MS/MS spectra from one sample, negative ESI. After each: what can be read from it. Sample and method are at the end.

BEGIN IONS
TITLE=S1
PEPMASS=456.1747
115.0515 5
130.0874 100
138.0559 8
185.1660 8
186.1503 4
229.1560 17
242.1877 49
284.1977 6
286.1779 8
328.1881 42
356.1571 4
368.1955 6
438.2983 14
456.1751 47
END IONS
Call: The ion is C25H27O8-. What was isolated is the M+1 isotope of that ion.

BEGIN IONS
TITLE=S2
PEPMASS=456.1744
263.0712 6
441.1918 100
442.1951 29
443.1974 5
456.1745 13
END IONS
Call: The ion is C25H27O8-. What was isolated is the M+1 isotope of that ion.

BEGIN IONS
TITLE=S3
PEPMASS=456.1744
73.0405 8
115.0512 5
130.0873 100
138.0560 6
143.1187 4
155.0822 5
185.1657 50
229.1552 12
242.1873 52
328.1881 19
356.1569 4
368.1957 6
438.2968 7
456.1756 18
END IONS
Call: The ion is C25H27O8-. What was isolated is the M+1 isotope of that ion.

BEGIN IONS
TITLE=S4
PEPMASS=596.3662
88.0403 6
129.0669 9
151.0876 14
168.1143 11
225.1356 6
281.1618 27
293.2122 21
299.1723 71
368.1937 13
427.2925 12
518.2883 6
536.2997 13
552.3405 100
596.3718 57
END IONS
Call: Tentative formulas, best first: C29H50N5O8- (92% of fragment height). The first would be C29H51N5O8 as [M-H]-. Under C29H50N5O8-: main product ions: 552.3405 C27H46N5O7-, 518.2883 C27H40N3O7-, 427.2925 C21H39N4O5-, 368.1937 C16H26N5O5-, 299.1723 C13H23N4O4-, 293.2122 C18H29O3-, 281.1618 C13H21N4O3-, 225.1356 C10H17N4O2-, 168.1143 C8H14N3O-, 151.0876 C8H11N2O-, 129.0669 C5H9N2O2-, 88.0403 C3H6NO2-. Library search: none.

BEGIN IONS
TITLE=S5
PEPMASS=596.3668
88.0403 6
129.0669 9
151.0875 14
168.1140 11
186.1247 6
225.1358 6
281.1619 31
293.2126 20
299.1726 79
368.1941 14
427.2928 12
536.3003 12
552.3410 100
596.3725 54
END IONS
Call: Tentative formulas, best first: C29H50N5O8- (92% of fragment height). The first would be C29H51N5O8 as [M-H]-. Under C29H50N5O8-: fragment formulas: 552.3410 C27H46N5O7-, 427.2928 C21H39N4O5-, 368.1941 C16H26N5O5-, 299.1726 C13H23N4O4-, 293.2126 C18H29O3-, 281.1619 C13H21N4O3-, 225.1358 C10H17N4O2-, 186.1247 C8H16N3O2-, 168.1140 C8H14N3O-, 151.0875 C8H11N2O-, 129.0669 C5H9N2O2-, 88.0403 C3H6NO2-. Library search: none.

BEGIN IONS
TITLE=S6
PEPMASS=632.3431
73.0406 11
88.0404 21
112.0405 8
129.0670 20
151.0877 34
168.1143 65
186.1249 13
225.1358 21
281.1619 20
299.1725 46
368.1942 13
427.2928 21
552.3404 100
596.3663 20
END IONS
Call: Likely formula C29H51N5O8 ([M+Cl]-, ion C29H51ClN5O8-). Estimated probability 0.90.
Peak formulas, by exact mass: 73.0406 C2H5N2O-; 88.0404 C3H6NO2-; 112.0405 C5H6NO2-; 129.0670 C5H9N2O2-; 151.0877 C8H11N2O-; 168.1143 C8H14N3O-; 186.1249 C8H16N3O2-; 225.1358 C10H17N4O2-; 281.1619 C13H21N4O3-; 299.1725 C13H23N4O4-; 368.1942 C16H26N5O5-; 427.2928 C21H39N4O5-; 552.3404 C27H46N5O7- (loss of C2H5ClO); 596.3663 C29H50N5O8- (loss of HCl)

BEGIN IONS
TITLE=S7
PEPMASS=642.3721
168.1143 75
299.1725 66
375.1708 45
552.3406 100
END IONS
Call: Tentative composition C30H52N5O10-. Estimated probability 0.70.
Peak formulas, by exact mass: 168.1143 C8H14N3O-; 299.1725 C13H23N4O4-; 552.3406 C27H46N5O7- (loss of C3H6O3)

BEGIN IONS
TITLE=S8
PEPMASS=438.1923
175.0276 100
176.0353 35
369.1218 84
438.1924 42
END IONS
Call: Likely formula C25H29NO6 ([M-H]-, ion C25H28NO6-). Estimated probability 0.78.
Peak formulas, by exact mass: 175.0276 C9H5NO3-•; 176.0353 C9H6NO3-; 369.1218 C20H19NO6-•; 438.1924 C25H28NO6- (precursor)
